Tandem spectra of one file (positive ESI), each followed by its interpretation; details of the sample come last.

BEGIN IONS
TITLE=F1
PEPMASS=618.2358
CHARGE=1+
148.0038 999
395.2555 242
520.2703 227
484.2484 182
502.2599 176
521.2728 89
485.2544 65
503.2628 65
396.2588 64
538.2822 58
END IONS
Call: Tentatively 3-Sulfocholyltaurine, CC(CCC(=O)NCCS(=O)(=O)O)C1CCC2C3C(O)CC4CC(OS(=O)(=O)O)CCC4(C)C3CC(O)C12C or a related isomer (C26H45NO10S2, [M+Na]+). tR 3.2 min.
Possible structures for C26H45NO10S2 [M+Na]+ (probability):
- 3-Sulfocholyltaurine, CC(CCC(=O)NCCS(=O)(=O)O)C1CCC2C3C(O)CC4CC(OS(=O)(=O)O)CCC4(C)C3CC(O)C12C (14%)
- CC(CCC(=O)NCCS(=O)(=O)O)C1CCC2C3C(OS(=O)(=O)O)CC4CC(O)CCC4(C)C3CC(O)C12C (9%)
- CC(CCC(=O)NCCS(=O)(=O)O)C1CCC2C3C(OS(=O)(=O)O)C(O)C4CC(O)CCC4(C)C3CCC12C (7%)
- none of these (70%)
Assigned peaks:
- 538.2822 = C26H45NNaO7S+ loss of SO3
- 520.2703 = C26H43NNaO6S+ loss of H2O4S

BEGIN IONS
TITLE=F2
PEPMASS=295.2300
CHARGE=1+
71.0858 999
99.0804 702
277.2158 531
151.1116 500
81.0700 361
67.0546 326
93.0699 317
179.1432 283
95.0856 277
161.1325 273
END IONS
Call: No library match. No formula scored well. By mass alone: 95.0856 C7H11+, 93.0699 C7H9+, 81.0700 C6H9+, 71.0858 C5H11+, 67.0546 C5H7+. tR 3.3 min.

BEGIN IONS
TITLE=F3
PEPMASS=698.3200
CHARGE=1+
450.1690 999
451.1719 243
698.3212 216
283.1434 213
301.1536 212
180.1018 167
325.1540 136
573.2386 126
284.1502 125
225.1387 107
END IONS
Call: Likely formula C35H47N5O8S ([M+H]+, ion C35H48N5O8S+). tR 3.2 min.
Assigned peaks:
- 698.3212 = precursor
- 450.1690 = C21H28N3O6S+
- 180.1018 = C10H14NO2+

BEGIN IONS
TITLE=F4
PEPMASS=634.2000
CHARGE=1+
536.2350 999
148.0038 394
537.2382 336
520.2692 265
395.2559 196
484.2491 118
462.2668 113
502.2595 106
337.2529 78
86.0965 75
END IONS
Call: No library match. No formula scored well. By mass alone: 86.0965 C5H12N+. tR 3.1 min.

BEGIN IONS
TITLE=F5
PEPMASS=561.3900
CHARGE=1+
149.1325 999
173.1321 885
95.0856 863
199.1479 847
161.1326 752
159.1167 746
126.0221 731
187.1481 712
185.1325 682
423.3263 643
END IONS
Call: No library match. Ranked ion formulas (unconfirmed): C32H53N2O6+ (95% of fragment height). By mass alone: 173.1321 C13H17+, 161.1326 C12H17+, 159.1167 C12H15+, 149.1325 C11H17+, 95.0856 C7H11+. tR 3.3 min.

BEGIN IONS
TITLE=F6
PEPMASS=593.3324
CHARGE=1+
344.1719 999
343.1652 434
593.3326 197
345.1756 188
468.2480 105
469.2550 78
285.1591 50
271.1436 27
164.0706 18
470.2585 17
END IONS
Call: Likely formula C33H44N4O6 ([M+H]+, ion C33H45N4O6+). tR 3.2 min.
Possible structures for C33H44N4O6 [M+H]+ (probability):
- CCC1=C(C)C(Cc2[nH]c(C=C3N=C(CC4NC(=O)C(C)C4CC)C(C)=C3CCC(=O)O)c(CCC(=O)O)c2C)NC1=O (in silico) (16%)
- none of these (84%)
Assigned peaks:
- 593.3326 = precursor
- 468.2480 = C26H34N3O5+ loss of C7H11NO
- 344.1719 = C19H24N2O4+•
- 343.1652 = C19H23N2O4+
- 285.1591 = C17H21N2O2+

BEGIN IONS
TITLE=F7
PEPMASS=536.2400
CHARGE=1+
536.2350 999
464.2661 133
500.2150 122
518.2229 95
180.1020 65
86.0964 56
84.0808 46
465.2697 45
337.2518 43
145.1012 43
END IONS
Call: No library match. No formula scored well. By mass alone: 145.1012 C11H13+, 86.0964 C5H12N+, 84.0808 C5H10N+. Possible markers: 86.0964 (leucine or isoleucine immonium), 84.0808 (lysine or pipecolate immonium). tR 3.1 min.

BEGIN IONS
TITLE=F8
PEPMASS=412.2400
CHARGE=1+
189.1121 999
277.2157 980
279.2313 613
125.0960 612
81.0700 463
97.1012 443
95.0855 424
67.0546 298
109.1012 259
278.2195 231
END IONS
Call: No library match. No formula scored well. By mass alone: 109.1012 C8H13+, 97.1012 C7H13+, 95.0855 C7H11+, 81.0700 C6H9+, 67.0546 C5H7+. tR 3.1 min.

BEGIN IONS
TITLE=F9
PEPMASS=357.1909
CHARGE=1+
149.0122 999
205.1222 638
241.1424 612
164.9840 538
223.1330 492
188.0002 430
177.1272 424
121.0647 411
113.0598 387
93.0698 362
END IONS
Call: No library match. No formula scored well. Precursor loses C6H12O6 to 177.1272. By mass alone: 93.0698 C7H9+. tR 3.3 min.

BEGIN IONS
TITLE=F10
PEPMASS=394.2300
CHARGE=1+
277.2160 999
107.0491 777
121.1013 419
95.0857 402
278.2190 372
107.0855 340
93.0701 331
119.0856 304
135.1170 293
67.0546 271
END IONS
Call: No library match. No formula scored well. By mass alone: 135.1170 C10H15+, 121.1013 C9H13+, 119.0856 C9H11+, 107.0855 C8H11+, 95.0857 C7H11+, 93.0701 C7H9+, 67.0546 C5H7+. tR 3.3 min.

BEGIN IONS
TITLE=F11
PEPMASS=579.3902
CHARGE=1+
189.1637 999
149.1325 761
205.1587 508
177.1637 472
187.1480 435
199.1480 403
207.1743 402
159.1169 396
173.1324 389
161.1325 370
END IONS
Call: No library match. No formula scored well. By mass alone: 173.1324 C13H17+, 161.1325 C12H17+, 159.1169 C12H15+, 149.1325 C11H17+. tR 3.3 min.

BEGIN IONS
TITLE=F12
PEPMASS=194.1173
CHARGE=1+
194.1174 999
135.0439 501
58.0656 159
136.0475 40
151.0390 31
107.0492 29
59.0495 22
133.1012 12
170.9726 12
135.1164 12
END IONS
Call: Likely formula C11H16NO2 ([M]+, ion C11H16NO2+). tR 3.3 min.
Possible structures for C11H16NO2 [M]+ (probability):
- (4-carboxyphenyl)methyl-trimethylazanium, C[N+](C)(C)Cc1ccc(C(=O)O)cc1 (56%)
- (3-carboxyphenyl)methyl-trimethylazanium, C[N+](C)(C)Cc1cccc(C(=O)O)c1 (6%)
- none of these (38%)
Assigned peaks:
- 194.1174 = precursor
- 135.0439 = C8H7O2+ loss of C3H9N
- 107.0492 = C7H7O+ loss of C4H9NO
- 59.0495 = C3H7O+ loss of C8H9NO
- 58.0656 = C3H8N+ loss of C8H8O2

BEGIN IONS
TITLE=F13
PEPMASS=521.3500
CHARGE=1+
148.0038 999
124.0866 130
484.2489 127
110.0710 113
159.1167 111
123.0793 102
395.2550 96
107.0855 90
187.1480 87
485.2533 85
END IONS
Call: Ion formula C30H49O7+; adduct and structure open. Much of the strong signal is not assigned to this ion. tR 3.2 min.

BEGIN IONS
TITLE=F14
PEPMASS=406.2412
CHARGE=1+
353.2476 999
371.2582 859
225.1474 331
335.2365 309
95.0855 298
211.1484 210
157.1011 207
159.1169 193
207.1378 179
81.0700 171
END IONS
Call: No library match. No formula scored well. By mass alone: 159.1169 C12H15+, 157.1011 C12H13+, 95.0855 C7H11+, 81.0700 C6H9+. tR 3.1 min.

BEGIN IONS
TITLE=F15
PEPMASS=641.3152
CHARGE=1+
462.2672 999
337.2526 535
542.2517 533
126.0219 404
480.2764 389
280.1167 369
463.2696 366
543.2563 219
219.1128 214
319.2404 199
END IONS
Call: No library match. No formula scored well. tR 3.1 min.

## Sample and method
Sample origin: Mus musculus
Instrument: Q Exactive
Preparation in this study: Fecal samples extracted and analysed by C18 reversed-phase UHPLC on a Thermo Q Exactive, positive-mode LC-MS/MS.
Method: C18 RP UHPLC, Q Exactive, positive mode
Treatment: control (no sleep disruption)
Medium: high-fat diet
Strain: C57BL/6N
Time: before sleep disruption
Material: feces
Latitude and longitude as deposited: 42.06 N, 87.67 W
Project: ONR MouseStudy
